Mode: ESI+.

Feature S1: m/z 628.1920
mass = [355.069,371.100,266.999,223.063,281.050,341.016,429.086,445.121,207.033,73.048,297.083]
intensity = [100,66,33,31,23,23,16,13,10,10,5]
Unassigned. Elutes at 9.1 min.

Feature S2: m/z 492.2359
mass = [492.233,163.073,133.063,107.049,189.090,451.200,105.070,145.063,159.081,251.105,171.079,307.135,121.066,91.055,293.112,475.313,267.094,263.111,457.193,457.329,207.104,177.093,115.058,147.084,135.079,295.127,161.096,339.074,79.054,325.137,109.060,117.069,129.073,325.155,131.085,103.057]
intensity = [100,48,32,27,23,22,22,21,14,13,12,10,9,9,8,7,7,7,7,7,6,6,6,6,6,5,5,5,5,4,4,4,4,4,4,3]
ion = ["precursor","","C9H9O+","C7H7O+","C12H13O2+","","C8H9+","","C11H11O+","C17H15O2+","C12H11O+","C20H19O3+ (loss of C9H15NO3)","C8H9O+","C7H7+","","","","","","","","","","","C9H11O+","","C11H13O+","","C6H7+","","","C9H9+","","","C10H11+",""]
Ion formula C29H34NO6+; adduct and structure open. Elutes at 9.1 min.

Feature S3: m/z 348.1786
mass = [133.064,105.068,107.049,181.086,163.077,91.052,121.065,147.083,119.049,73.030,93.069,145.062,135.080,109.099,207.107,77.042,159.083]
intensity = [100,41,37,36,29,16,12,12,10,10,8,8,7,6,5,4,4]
ion = ["C9H9O+","","C7H7O+","C10H13O3+ (loss of C9H13NO2)","","","C8H9O+","","C8H7O+","","C7H9+","","C9H11O+","","","",""]
Ion C19H26NO5+, likely [M+NH4]+ of C19H22O5; structure open. Elutes at 9.1 min.
Possible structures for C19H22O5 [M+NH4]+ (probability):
- OCC(O)COc1ccc(Cc2ccc(OCC3CO3)cc2)cc1, p=13%
- OCC(O)COc1ccccc1Cc1ccccc1OCC1CO1, p=6%
- OCC(O)COc1ccccc1Cc1ccc(OCC2CO2)cc1, p=5%
- not listed, p=76%

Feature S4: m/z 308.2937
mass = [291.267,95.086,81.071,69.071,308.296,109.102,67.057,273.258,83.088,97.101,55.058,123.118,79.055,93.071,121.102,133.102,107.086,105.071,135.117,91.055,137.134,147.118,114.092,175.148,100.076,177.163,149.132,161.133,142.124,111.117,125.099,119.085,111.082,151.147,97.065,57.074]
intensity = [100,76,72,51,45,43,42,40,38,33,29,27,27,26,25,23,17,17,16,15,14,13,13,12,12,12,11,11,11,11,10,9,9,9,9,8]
ion = ["C20H35O+ (loss of NH3)","C7H11+","C6H9+","C5H9+","precursor","C8H13+ (loss of C12H25NO)","","C20H33+ (loss of H2O + NH3)","","C7H13+","","C9H15+ (loss of C11H23NO)","C6H7+","C7H9+","C9H13+ (loss of C11H25NO)","C10H13+ (loss of C10H25NO)","C8H11+","C8H9+","C10H15+ (loss of C10H23NO)","C7H7+","C10H17+ (loss of C10H21NO)","C11H15+ (loss of C9H23NO)","C6H12NO+ (loss of C14H26)","","C5H10NO+","C13H21+ (loss of C7H17NO)","C11H17+ (loss of C9H21NO)","C12H17+ (loss of C8H21NO)","C8H16NO+ (loss of C12H22)","C8H15+ (loss of C12H23NO)","","C9H11+ (loss of C11H27NO)","C7H11O+ (loss of C13H27N)","C11H19+ (loss of C9H19NO)","C6H9O+",""]
Ion C20H38NO+, likely [M+H]+ of C20H37NO; structure open. Elutes at 9.1 min.

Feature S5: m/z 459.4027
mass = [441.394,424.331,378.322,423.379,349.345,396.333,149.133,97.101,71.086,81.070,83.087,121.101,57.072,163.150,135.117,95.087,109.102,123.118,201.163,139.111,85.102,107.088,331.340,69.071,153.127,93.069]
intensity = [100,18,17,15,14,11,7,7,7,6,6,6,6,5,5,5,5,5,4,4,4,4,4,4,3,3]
ion = ["C27H53O4+ (loss of H2O)","","","","C24H45O+ (loss of C3H10O4)","","C11H17+","C7H13+","C5H11+","C6H9+","C6H11+","C9H13+","","C12H19+","C10H15+","C7H11+","C8H13+","C9H15+","C15H21+","C9H15O+","C6H13+","","","","",""]
A weak lead: MG 24:0;O, C27H54O5, [M+H]+. Elutes at 9.2 min.

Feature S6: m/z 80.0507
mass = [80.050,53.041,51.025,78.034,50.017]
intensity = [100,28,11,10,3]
Ion formula C5H6N+; adduct and structure open. Elutes at 9.1 min.

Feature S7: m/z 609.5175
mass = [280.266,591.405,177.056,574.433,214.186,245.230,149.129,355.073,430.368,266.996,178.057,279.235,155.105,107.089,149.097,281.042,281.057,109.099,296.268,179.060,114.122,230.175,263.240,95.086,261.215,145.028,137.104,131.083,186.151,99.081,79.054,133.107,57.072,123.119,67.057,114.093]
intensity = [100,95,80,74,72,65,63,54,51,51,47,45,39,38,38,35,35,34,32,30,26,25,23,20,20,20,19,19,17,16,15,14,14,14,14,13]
Fragments with one fitting formula: 95.086 C7H11+. Elutes at 9.1 min.

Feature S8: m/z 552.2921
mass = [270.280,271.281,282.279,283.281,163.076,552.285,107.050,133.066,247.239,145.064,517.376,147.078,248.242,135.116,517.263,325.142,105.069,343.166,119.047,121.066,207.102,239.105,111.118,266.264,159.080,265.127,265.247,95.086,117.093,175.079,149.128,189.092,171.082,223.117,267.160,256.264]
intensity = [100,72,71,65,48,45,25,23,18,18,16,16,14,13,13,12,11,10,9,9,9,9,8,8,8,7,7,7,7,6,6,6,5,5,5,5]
Tentative composition C32H42NO7+. This scan alone may not settle the call. Elutes at 9.1 min.

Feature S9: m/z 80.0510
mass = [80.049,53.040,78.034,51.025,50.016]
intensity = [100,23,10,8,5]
Ion formula C5H6N+; adduct and structure open. Elutes at 9.2 min.

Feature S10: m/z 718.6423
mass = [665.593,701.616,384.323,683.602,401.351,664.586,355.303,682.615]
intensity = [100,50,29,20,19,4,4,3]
ion = ["C44H77N2O2+ (loss of 2 H2O + NH3)","C44H81N2O4+ (loss of NH3)","","","C26H45N2O+","","",""]
Ion C44H84N3O4+, likely [M+NH4]+ of C44H80N2O4; structure open. Elutes at 9.1 min.
Possible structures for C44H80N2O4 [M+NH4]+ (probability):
- CCCCCCC(O)CCCCCCCCCCC(=O)NCc1cccc(CNC(=O)CCCCCCCCCCC(O)CCCCCC)c1, p=30%
- CCCCCCC(O)CCCCCCCCCCC(=O)NCc1ccc(CNC(=O)CCCCCCCCCCC(O)CCCCCC)cc1, p=8%
- not listed, p=62%

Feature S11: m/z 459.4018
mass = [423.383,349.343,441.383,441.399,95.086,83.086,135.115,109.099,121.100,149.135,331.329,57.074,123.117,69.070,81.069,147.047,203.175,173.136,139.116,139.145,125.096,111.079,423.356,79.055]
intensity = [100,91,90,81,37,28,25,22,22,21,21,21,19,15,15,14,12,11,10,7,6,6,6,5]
Ion formula C27H55O5+; adduct and structure open. This scan alone may not settle the call. Elutes at 9.1 min.

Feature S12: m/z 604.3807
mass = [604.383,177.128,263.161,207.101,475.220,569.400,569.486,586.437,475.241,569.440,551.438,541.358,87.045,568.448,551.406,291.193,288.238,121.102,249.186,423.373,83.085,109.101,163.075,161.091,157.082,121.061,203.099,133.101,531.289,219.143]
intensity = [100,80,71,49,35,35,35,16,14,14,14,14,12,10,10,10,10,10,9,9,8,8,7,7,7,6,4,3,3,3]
[M+NH4]+ of C34H50O8; best candidate, uncertain: Cc1cc(CCC(=O)OCCOCCOCCOC(=O)CCc2cc(C)c(O)c(C(C)(C)C)c2)cc(C(C)(C)C)c1O. Elutes at 9.2 min.

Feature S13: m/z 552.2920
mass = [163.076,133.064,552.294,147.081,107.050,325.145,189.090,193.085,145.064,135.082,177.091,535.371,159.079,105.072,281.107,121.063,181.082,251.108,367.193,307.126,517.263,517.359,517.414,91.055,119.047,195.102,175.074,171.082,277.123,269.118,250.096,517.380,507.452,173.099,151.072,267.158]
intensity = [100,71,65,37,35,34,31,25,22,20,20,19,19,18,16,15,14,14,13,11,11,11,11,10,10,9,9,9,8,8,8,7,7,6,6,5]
ion = ["C10H11O2+","C9H9O+","precursor","C10H11O+","C7H7O+","C20H21O4+","C12H13O2+","C11H13O3+","C10H9O+","C9H11O+","C11H13O2+","","C11H11O+","","","C8H9O+","","C17H15O2+","C23H27O4+ (loss of C9H15NO3)","","C32H37O6+ (loss of H2O + NH3)","","","C7H7+","","C11H15O3+","","C12H11O+","C19H17O2+","C17H17O3+","","","","","","C15H23O4+"]
Tentative composition C32H42NO7+. Elutes at 9.1 min.

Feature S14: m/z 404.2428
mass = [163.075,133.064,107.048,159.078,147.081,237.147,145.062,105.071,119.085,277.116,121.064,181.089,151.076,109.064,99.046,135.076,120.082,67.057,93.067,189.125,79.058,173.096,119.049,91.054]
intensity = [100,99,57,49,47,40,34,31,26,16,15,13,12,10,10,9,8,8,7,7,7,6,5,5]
ion = ["C10H11O2+","C9H9O+","C7H7O+","","C10H11O+","C14H21O3+ (loss of C9H13NO2)","","C8H9+","C9H11+","","C8H9O+","","C9H11O2+","C7H9O+","","","C8H10N+","","","","","C12H13O+","C8H7O+","C7H7+"]
Ion C23H34NO5+, likely [M+H]+ of C23H33NO5; structure open. Elutes at 9.1 min.

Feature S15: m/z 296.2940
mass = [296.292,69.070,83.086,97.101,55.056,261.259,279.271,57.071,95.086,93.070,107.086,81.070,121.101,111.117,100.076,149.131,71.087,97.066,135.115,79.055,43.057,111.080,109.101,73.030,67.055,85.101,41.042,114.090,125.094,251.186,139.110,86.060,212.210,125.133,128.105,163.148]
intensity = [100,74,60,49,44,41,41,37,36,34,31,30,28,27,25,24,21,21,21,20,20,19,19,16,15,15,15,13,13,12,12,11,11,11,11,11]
ion = ["precursor","C5H9+","C6H11+","C7H13+ (loss of C12H25NO)","","C19H33+ (loss of H2O + NH3)","","C4H9+","C7H11+","C7H9+","C8H11+ (loss of C11H27NO)","C6H9+","C9H13+ (loss of C10H25NO)","C8H15+ (loss of C11H23NO)","C5H10NO+ (loss of C14H28)","","C5H11+","C6H9O+ (loss of C13H29N)","","C6H7+","","C7H11O+ (loss of C12H27N)","C8H13+ (loss of C11H25NO)","","C5H7+","C6H13+","","C6H12NO+ (loss of C13H26)","","","C9H15O+ (loss of C10H23N)","C4H8NO+","","C9H17+ (loss of C10H21NO)","",""]
A weak lead: FA 19:1 amide, C19H37NO, [M+H]+. Elutes at 9.1 min.

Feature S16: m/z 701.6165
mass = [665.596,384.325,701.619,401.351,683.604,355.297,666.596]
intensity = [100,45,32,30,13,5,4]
ion = ["C44H77N2O2+ (loss of 2 H2O)","C26H42NO+","precursor","C26H45N2O+","C44H79N2O3+ (loss of H2O)","",""]
[M+H]+ of C44H80N2O4; a weak lead is CCCCCCC(O)CCCCCCCCCCC(=O)NCc1cccc(CNC(=O)CCCCCCCCCCC(O)CCCCCC)c1 or something close to it. Elutes at 9.1 min.
Possible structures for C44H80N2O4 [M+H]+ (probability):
- CCCCCCC(O)CCCCCCCCCCC(=O)NCc1cccc(CNC(=O)CCCCCCCCCCC(O)CCCCCC)c1, p=55%
- CCCCCCC(O)CCCCCCCCCCC(=O)NCc1ccc(CNC(=O)CCCCCCCCCCC(O)CCCCCC)cc1, p=5%
- not listed, p=40%

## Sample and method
Source given for the study: unidentified soil organisms
Mass spectrometer: TripleTOF 5600
Method: positive mode, TripleTOF 5600
Material: soil
Title: Nitrogen deposition soil samples
Tags: untargeted soil metabolomics
